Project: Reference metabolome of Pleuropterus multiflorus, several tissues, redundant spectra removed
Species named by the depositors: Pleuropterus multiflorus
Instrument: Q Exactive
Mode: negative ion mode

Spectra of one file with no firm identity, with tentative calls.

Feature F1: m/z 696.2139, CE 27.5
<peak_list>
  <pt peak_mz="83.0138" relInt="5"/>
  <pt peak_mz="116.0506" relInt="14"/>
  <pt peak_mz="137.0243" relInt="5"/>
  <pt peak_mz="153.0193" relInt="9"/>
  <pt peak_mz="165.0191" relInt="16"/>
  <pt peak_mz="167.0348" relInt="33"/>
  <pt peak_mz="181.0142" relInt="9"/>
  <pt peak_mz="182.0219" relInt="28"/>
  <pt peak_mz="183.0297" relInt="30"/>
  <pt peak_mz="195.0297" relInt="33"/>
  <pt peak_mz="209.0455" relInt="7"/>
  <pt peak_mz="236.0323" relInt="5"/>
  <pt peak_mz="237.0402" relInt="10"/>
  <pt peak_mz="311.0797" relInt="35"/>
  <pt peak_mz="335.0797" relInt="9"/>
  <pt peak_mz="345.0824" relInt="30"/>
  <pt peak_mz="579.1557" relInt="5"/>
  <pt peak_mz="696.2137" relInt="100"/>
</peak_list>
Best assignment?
Formula candidates: C31H38NO17- 0.85. If right, neutral C31H39NO17, [M-H]-. If C31H38NO17-: fragments: 345.0824 C14H17O10-, 195.0297 C9H7O5-, 183.0297 C8H7O5-, 167.0348 C8H7O4-, 165.0191 C8H5O4-, 116.0506 C8H6N-. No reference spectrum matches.

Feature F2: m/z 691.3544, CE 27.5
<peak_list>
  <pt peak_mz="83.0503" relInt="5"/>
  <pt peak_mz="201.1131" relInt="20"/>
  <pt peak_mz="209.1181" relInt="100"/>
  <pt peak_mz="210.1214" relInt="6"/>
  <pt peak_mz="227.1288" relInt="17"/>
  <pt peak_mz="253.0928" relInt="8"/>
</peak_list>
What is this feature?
Ion formula probably C33H55O15-. Estimated probability 0.51.

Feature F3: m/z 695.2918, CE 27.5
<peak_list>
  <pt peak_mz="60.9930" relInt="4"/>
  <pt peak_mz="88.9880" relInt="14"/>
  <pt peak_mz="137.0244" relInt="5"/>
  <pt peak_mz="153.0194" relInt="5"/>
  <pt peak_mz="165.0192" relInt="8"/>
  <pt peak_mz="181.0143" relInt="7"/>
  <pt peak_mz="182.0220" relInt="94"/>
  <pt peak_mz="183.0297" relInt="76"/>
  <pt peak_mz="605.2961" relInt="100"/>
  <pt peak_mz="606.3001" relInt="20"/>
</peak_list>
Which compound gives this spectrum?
Main product ions: 605.2961 C32H45O11-, 183.0297 C8H7O5-, 181.0143 C8H5O5-, 165.0192 C8H5O4-, 137.0244 C7H5O3-, 88.9880 C2HO4-. Ion formula probably C34H47O15-. Estimated probability 0.61.

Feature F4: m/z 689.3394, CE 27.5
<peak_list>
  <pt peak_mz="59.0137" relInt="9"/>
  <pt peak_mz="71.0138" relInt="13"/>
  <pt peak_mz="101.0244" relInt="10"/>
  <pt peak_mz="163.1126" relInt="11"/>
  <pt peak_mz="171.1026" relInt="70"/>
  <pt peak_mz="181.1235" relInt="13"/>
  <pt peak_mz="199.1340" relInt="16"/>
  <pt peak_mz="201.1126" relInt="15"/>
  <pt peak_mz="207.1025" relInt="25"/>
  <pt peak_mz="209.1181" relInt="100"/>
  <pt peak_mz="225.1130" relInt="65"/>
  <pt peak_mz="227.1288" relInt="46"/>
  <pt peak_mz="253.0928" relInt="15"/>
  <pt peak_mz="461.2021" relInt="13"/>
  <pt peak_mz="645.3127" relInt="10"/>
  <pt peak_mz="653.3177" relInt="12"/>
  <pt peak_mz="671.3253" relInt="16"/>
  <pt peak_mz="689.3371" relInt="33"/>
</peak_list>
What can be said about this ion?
Mass differences fit 2 H2O to 653.3177. Ion formula probably C33H53O15-. Estimated probability 0.81.

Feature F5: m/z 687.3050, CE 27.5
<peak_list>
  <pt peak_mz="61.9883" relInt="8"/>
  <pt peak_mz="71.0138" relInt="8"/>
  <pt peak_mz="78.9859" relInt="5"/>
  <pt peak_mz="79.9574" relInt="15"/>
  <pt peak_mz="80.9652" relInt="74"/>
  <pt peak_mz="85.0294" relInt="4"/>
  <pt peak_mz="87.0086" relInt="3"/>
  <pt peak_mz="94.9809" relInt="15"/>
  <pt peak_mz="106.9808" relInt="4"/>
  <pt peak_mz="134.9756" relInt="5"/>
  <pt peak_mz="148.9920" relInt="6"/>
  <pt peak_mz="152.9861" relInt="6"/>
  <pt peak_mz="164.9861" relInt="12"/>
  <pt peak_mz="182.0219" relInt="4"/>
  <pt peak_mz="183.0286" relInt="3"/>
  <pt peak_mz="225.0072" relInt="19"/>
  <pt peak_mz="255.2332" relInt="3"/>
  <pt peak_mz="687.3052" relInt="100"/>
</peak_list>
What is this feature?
Fragments with one fitting formula: 85.0294 C4H5O2-, 71.0138 C3H3O2-. Formula candidates: C33H51O13S- 0.26. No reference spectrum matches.

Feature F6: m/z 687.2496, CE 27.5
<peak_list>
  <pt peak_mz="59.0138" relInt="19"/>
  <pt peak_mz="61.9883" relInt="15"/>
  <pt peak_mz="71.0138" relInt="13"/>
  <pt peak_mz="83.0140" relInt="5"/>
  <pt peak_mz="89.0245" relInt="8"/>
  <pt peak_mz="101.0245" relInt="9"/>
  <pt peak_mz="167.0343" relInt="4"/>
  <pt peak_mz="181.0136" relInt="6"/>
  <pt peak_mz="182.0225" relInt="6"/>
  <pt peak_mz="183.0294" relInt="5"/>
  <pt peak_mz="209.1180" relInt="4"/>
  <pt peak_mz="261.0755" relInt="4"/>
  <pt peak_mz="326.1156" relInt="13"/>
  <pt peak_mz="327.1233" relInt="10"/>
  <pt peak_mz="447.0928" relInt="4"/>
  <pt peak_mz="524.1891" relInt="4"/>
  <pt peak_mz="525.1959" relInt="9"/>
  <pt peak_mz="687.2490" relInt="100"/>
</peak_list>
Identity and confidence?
Mass differences fit C6H10O5 to 525.1959. Ion formula probably C31H43O17-. Estimated probability 0.59.

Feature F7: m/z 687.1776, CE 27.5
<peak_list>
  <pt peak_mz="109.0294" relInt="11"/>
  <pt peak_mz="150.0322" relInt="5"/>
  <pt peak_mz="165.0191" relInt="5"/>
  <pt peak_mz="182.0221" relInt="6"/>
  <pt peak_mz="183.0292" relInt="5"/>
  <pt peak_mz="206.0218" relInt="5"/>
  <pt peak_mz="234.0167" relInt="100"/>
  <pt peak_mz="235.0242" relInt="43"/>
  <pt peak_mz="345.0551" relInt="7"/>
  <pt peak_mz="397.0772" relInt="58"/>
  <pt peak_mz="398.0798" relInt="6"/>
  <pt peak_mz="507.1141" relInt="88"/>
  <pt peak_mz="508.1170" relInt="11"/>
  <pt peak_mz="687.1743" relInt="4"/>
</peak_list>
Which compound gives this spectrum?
Mass differences fit C6H12O6 to 507.1141. Ion formula probably C29H35O19-. Estimated probability 0.87.

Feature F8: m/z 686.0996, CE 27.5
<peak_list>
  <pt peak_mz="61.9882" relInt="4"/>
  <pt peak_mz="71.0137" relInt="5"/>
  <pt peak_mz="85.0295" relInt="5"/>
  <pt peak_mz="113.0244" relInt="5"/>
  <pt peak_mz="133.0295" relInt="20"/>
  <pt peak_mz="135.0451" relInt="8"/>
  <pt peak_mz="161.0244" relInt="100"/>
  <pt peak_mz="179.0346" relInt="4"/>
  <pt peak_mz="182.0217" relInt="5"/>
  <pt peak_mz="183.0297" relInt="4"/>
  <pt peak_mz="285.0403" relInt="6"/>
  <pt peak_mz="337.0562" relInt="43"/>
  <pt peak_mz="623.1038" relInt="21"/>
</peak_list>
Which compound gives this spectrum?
Fragments with one fitting formula: 85.0295 C4H5O2-, 71.0137 C3H3O2-. No confident formula. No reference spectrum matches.

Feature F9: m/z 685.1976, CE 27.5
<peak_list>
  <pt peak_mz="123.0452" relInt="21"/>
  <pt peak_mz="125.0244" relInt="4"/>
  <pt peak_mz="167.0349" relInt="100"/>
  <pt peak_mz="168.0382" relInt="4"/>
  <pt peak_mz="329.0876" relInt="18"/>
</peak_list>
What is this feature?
Ion formula probably C30H37O18-. Estimated probability 0.84.

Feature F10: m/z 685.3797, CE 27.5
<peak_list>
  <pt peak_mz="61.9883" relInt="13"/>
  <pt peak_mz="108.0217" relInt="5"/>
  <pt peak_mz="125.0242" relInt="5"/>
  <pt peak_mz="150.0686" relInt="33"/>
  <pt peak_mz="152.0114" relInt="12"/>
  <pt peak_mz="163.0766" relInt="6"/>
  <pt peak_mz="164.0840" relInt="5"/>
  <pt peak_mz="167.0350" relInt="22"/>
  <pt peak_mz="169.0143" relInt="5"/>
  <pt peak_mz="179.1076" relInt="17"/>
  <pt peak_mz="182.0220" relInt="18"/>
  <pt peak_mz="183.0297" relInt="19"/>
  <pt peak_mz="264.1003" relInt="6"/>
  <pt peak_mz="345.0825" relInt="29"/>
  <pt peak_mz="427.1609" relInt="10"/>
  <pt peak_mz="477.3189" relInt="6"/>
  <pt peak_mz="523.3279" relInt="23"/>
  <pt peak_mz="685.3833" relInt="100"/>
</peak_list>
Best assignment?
Mass differences fit C6H10O5 to 523.3279. No confident formula. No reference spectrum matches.

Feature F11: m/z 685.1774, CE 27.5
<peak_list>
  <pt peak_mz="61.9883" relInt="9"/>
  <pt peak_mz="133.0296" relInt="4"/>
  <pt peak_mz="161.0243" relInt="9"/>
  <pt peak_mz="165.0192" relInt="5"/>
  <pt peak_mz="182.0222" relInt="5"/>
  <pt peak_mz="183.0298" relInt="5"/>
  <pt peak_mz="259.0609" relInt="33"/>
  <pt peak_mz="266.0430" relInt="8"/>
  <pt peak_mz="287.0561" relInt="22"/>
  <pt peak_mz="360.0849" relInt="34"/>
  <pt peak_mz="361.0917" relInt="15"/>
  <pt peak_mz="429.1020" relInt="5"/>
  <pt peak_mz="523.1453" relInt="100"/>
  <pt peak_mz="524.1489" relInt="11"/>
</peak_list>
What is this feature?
Likely formula C33H34O16 ([M-H]-, ion C33H33O16-). Estimated probability 0.72.
Chance of each structure for C33H34O16 [M-H]-: 6,6'-di-O-Caffeoylcatalpol, O=C(C=Cc1ccc(O)c(O)c1)OCC1OC(OC2OC=CC3C(OC(=O)C=Cc4ccc(O)c(O)c4)C4OC4(CO)C23)C(O)C(O)C1O (31%); none of these (69%)

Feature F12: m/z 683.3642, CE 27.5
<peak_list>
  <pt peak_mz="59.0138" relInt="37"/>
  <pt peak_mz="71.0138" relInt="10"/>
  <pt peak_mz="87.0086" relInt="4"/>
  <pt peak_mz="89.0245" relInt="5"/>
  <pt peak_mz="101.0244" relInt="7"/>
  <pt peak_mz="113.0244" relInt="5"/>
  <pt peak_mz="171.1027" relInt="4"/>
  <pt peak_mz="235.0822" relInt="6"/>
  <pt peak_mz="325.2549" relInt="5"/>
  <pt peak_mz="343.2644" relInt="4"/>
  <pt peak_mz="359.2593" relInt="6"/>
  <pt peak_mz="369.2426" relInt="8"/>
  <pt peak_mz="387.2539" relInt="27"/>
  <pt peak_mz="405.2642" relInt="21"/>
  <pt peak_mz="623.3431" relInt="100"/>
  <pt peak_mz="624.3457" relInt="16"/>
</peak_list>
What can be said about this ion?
Mass differences fit C2H4O2 to 623.3431. Fragments with one fitting formula: 101.0244 C4H5O3-, 71.0138 C3H3O2-, 59.0138 C2H3O2-. Formula candidates: C35H55O13- 0.81. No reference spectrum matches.

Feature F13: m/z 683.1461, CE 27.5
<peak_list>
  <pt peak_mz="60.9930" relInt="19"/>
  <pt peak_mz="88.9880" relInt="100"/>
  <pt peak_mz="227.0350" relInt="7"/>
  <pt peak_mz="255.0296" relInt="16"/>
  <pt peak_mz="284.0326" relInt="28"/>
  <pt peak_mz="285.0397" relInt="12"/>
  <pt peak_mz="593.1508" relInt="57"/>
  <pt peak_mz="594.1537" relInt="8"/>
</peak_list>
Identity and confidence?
Ion formula probably C29H31O19-. Estimated probability 0.59.

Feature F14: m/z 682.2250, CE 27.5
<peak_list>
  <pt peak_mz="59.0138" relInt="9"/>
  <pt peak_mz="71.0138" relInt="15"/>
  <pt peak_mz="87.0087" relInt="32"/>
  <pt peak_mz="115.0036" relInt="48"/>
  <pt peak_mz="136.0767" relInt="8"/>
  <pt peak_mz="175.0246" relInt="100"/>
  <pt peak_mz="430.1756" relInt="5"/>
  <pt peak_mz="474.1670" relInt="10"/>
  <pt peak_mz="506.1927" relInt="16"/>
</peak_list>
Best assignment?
Mass differences fit C6H8O6 to 506.1927. Ion formula probably C33H36N3O13-. Estimated probability 0.51.

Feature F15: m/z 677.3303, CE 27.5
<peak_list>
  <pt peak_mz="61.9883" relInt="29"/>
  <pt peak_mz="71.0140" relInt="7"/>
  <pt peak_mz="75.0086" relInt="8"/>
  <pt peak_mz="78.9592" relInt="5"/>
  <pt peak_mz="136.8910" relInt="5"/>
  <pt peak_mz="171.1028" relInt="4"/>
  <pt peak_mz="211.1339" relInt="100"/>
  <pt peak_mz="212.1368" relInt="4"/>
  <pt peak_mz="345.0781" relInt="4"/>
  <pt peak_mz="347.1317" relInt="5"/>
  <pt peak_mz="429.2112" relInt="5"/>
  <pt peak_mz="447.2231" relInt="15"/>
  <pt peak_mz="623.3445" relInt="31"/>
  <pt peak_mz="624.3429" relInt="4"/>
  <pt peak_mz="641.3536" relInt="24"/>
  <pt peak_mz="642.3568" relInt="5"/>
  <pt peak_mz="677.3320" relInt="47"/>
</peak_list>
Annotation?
Mass differences fit HCl to 641.3536. Fragments with one fitting formula: 75.0086 C2H3O3-, 71.0140 C3H3O2-. No confident formula. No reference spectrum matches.

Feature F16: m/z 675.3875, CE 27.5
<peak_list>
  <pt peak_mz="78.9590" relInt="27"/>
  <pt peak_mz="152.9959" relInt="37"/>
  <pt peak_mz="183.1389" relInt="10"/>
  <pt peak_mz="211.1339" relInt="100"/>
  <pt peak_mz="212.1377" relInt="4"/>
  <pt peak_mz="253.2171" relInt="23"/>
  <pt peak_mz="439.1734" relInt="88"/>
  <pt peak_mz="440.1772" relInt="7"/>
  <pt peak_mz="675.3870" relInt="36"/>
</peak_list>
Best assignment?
Ion formula probably C34H60O11P-. Estimated probability 0.51.

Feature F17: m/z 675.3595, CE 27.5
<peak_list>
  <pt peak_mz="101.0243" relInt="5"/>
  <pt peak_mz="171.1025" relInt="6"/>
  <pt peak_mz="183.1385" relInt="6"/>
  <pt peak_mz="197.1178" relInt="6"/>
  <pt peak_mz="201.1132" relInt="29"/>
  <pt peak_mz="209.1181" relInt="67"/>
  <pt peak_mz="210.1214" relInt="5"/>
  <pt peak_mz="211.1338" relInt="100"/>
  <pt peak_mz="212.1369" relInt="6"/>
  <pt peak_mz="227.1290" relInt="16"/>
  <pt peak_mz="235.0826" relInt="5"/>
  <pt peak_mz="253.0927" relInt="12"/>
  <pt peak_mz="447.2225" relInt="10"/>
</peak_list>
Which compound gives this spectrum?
Ion formula probably C33H55O14-. Estimated probability 0.78.

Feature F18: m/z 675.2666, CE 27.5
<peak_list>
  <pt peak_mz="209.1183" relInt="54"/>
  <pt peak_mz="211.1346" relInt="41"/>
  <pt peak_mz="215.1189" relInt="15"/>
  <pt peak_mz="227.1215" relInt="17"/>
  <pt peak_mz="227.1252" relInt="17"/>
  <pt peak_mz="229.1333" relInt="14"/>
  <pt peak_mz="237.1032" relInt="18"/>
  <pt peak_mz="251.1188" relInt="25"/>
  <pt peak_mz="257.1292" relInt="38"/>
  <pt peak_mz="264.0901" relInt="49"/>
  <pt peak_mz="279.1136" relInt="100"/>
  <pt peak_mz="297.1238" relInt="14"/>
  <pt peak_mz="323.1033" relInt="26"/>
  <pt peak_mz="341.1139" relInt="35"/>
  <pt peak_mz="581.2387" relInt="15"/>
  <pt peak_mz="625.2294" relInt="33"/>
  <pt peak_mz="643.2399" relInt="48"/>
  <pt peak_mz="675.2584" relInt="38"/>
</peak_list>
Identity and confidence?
Mass differences fit CH4O to 643.2399. Formula candidates: C35H39N4O10- 0.18. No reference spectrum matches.

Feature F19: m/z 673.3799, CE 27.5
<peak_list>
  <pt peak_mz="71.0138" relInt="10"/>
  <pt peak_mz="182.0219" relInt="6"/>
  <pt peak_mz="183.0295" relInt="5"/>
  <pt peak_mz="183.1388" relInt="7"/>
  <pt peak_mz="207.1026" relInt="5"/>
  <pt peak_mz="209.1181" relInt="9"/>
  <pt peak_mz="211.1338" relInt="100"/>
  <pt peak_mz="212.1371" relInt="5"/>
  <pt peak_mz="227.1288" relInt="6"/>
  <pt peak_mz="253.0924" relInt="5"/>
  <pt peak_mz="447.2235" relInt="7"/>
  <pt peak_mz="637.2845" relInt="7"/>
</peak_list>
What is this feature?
Fragment formulas: 447.2235 C21H35O10-, 227.1288 C12H19O4-, 211.1338 C12H19O3-, 209.1181 C12H17O3-, 183.1388 C11H19O2-, 71.0138 C3H3O2-. Ion formula probably C34H57O13-. Estimated probability 0.51.

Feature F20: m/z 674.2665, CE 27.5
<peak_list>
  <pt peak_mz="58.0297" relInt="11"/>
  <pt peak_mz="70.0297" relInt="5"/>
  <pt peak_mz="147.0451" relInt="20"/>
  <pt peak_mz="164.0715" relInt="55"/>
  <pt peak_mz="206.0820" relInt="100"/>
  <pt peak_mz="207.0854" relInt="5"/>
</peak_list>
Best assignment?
Fragments with one fitting formula: 58.0297 C2H4NO-. Formula candidates: C34H44NO11S- 0.08. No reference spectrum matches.

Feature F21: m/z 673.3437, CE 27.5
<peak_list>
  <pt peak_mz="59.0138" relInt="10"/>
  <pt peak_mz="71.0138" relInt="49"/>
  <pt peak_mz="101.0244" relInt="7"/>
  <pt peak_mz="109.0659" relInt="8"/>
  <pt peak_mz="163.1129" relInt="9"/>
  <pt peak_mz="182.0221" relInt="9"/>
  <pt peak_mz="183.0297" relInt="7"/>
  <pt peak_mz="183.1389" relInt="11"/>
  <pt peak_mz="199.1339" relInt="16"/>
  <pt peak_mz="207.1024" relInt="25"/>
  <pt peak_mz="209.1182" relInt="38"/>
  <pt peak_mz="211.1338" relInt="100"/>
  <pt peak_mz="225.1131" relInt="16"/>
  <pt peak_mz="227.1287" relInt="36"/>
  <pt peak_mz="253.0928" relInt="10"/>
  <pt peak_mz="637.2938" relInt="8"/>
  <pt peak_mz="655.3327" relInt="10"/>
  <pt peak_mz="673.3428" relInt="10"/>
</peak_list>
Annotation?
Mass differences fit H2O to 655.3327. Fragment formulas: 227.1287 C12H19O4-, 225.1131 C12H17O4-, 211.1338 C12H19O3-, 209.1182 C12H17O3-, 207.1024 C12H15O3-, 71.0138 C3H3O2-. A weak lead: MGDG 24:4;O4, C33H54O14, [M-H]-. Estimated probability 0.51.

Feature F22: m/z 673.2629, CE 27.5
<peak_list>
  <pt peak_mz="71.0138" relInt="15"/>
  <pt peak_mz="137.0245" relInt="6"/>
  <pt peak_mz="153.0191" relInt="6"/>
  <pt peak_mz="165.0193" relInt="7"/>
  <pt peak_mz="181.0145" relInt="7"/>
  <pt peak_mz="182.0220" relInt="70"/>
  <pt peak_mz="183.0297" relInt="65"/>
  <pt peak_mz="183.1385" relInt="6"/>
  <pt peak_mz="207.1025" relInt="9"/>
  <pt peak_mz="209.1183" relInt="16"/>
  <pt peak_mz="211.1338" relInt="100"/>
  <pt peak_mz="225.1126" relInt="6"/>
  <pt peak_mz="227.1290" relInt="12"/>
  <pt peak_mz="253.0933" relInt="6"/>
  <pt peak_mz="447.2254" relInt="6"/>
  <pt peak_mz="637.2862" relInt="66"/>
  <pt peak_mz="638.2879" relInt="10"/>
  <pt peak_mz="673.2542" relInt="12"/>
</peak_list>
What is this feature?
Mass differences fit HCl to 637.2862. Fragments with one fitting formula: 71.0138 C3H3O2-. No confident formula. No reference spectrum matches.

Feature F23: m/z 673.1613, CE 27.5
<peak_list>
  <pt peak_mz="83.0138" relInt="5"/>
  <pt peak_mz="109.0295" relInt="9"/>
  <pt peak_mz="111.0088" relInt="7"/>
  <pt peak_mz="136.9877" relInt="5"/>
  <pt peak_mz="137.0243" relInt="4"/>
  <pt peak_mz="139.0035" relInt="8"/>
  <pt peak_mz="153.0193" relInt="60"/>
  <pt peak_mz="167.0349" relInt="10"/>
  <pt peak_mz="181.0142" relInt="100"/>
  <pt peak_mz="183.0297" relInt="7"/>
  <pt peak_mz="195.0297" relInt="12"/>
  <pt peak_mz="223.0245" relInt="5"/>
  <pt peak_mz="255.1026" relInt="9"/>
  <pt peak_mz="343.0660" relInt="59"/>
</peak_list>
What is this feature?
Likely formula C28H34O19 ([M-H]-, ion C28H33O19-). Estimated probability 0.79.

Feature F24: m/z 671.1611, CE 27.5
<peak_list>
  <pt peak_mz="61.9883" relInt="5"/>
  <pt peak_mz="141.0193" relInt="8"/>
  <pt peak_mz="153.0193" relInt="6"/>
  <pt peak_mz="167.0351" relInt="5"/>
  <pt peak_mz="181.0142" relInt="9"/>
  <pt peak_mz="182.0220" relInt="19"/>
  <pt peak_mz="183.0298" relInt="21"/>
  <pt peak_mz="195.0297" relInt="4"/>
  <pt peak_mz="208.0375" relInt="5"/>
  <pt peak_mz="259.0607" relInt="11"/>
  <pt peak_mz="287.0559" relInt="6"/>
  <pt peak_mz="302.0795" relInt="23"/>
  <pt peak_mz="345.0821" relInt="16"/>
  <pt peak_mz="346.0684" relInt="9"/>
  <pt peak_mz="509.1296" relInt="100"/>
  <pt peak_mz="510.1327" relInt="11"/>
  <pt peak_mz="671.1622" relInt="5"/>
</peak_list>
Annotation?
Likely formula C32H32O16 ([M-H]-, ion C32H31O16-). Estimated probability 0.77.

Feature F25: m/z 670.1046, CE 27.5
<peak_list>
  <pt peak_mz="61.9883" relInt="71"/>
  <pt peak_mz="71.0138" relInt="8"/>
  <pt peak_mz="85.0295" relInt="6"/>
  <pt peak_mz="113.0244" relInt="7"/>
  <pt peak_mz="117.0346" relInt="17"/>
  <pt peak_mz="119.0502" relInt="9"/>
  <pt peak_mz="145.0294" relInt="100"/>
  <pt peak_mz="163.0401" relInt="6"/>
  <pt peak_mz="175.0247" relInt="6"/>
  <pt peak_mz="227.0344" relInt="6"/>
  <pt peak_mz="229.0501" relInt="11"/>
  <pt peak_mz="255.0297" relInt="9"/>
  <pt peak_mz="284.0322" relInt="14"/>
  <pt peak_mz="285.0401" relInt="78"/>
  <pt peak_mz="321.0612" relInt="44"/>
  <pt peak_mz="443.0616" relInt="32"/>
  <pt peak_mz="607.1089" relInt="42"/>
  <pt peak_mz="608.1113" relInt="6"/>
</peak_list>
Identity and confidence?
Formula candidates: C30H24NO17- 0.82. If C30H24NO17-: peaks explained: 443.0616 C21H15O11-, 321.0612 C15H13O8-, 285.0401 C15H9O6-, 145.0294 C9H5O2-. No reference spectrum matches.
